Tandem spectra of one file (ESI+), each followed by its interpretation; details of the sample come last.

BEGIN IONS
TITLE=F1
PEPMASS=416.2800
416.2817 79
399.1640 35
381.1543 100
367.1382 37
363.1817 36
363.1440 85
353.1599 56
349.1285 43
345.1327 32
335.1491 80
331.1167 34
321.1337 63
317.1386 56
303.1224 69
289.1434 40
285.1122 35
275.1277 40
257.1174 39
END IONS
Tentative composition C25H38NO4+. It comes off at 5.5 min.

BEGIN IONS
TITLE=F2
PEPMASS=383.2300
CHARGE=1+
366.1578 59
365.1603 96
347.1492 100
319.1553 67
305.1392 78
301.1430 73 C16H19N3O3+•
287.1279 81 C15H17N3O3+•
273.1487 57
259.1328 71 C16H19O3+ loss of C2H12N4O2
245.1179 69 C15H17O3+ loss of C3H14N4O2
241.1225 60 C16H17O2+ loss of C2H14N4O3
227.1071 66 C15H15O2+ loss of C3H16N4O3
217.1222 57 C14H17O2+ loss of C4H14N4O3
213.1280 61 C15H17O+ loss of C3H14N4O4
117.0549 87 C5H9O3+
99.0805 84 C6H11O+
89.0599 81
81.0701 90 C6H9+
END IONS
Tentative composition C18H31N4O5+. This spectrum alone may not be enough to confirm it. Estimated probability 0.62. It comes off at 5.5 min.

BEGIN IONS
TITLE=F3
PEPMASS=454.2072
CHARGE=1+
447.3449 27
437.1849 68
419.1735 100
401.1583 64 C22H25O7+ loss of 2 H2O + NH3
391.1806 39
387.1472 29
377.1596 27 C20H25O7+ loss of C2H7NO2
373.1675 52
373.1272 27 C20H21O7+ loss of C2H11NO2
359.1502 38 C20H23O6+ loss of C2H9NO3
355.1540 40 C21H23O5+ loss of CH9NO4
341.1394 39 C20H21O5+ loss of C2H11NO4
327.1596 36 C20H23O4+ loss of C2H9NO5
323.1279 29 C20H19O4+ loss of C2H13NO5
313.1435 34 C19H21O4+ loss of C3H11NO5
295.1329 37 C19H19O3+ loss of C3H13NO6
267.1393 29
253.1225 28
END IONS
C22H32NO9+; most likely C22H28O9 as [M+NH4]+. No structure assigned. Estimated probability 0.94. It comes off at 5.5 min.

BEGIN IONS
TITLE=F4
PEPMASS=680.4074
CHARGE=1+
662.5041 12
226.1916 5
211.1525 9
210.1678 5
210.1499 22 C12H20NO2+
209.1653 21
183.1577 4
182.1542 4 C11H20NO+
177.1123 14 C8H17O4+
161.0809 12 C7H13O4+
140.0712 3
133.0861 44 C6H13O3+
131.0700 3
117.0548 100 C5H9O3+
111.0439 4
100.1120 29
89.0598 80 C4H9O2+
87.0443 17 C4H7O2+
END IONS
Tentative composition C29H62NO16+. Estimated probability 0.82. It comes off at 5.4 min.

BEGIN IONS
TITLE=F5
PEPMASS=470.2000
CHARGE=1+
453.1780 52
435.1631 100
417.1493 54
407.1729 31
403.1371 26
399.1865 27
389.1604 58 C21H25O7+ loss of CH7NO3
375.1437 34 C20H23O7+ loss of C2H9NO3
371.1488 47 C21H23O6+ loss of CH9NO4
361.1665 27
357.1330 35 C20H21O6+ loss of C2H11NO4
343.1540 39 C20H23O5+ loss of C2H9NO5
329.1381 29 C19H21O5+ loss of C3H11NO5
325.1435 26 C20H21O4+ loss of C2H11NO6
315.1239 28
311.1643 28 C20H23O3+ loss of C2H9NO7
311.1273 32 C19H19O4+ loss of C3H13NO6
283.1323 26
END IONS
C22H32NO10+; most likely C22H28O10 as [M+NH4]+. No structure assigned. Estimated probability 0.93. It comes off at 5.4 min.

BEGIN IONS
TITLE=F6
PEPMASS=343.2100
325.2021 30 C18H29O5+ loss of H2O
307.1899 41 C18H27O4+ loss of 2 H2O
289.1797 48 C18H25O3+ loss of 3 H2O
263.1640 42 C16H23O3+ loss of C2H8O3
261.1849 29 C17H25O2+ loss of CH6O4
245.1536 49 C16H21O2+ loss of C2H10O4
243.0475 100
235.1693 31 C15H23O2+ loss of C3H8O4
233.1171 39
217.1589 60 C15H21O+ loss of C3H10O5
205.1226 43
195.1379 30 C12H19O2+ loss of C6H12O4
179.1068 60 C11H15O2+ loss of C7H16O4
159.1168 31 C12H15+ loss of C6H16O6
149.0963 49 C10H13O+ loss of C8H18O5
139.0755 44 C8H11O2+
107.0855 34 C8H11+
101.0598 42 C5H9O2+
END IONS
C18H31O6+; most likely C18H30O6 as [M+H]+. No structure assigned. Estimated probability 0.89. It comes off at 5.4 min.

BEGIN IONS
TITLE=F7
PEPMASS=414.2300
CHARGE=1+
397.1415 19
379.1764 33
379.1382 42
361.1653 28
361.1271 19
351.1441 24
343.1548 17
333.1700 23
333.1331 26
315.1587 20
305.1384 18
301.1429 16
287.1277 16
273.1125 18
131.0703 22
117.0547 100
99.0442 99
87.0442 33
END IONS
By mass alone: 131.0703 C6H11O3+, 117.0547 C5H9O3+, 99.0442 C5H7O2+, 87.0442 C4H7O2+. It comes off at 5.4 min.

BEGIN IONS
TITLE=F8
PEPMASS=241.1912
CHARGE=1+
241.1914 100 precursor
223.1330 10
209.1173 13
205.1224 8
195.1380 14 C12H19O2+ loss of CH6N2
191.1069 43
181.0865 8
163.1119 39 C11H15O+ loss of C2H10N2O
149.0963 38 C10H13O+ loss of C3H12N2O
145.1014 24 C11H13+ loss of C2H12N2O2
143.1181 10 C7H15N2O+ loss of C6H10O
135.1169 17 C10H15+ loss of C3H10N2O2
121.1013 44 C9H13+ loss of C4H12N2O2
119.0857 8 C9H11+ loss of C4H14N2O2
116.1071 9 C6H14NO+ loss of C7H11NO
107.0856 10 C8H11+ loss of C5H14N2O2
100.1122 15 C6H14N+ loss of C7H11NO2
81.0701 15 C6H9+ loss of C7H16N2O2
END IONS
The ion is C13H25N2O2+. This scan alone may not settle the call. Estimated probability 0.98. It comes off at 5.4 min.

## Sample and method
Source given for the study: environmental samples
Mass spectrometer: Q Exactive
Material: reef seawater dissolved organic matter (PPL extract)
Setting: coral reef, Moorea
Extract: solid-phase extraction (PPL)
Project: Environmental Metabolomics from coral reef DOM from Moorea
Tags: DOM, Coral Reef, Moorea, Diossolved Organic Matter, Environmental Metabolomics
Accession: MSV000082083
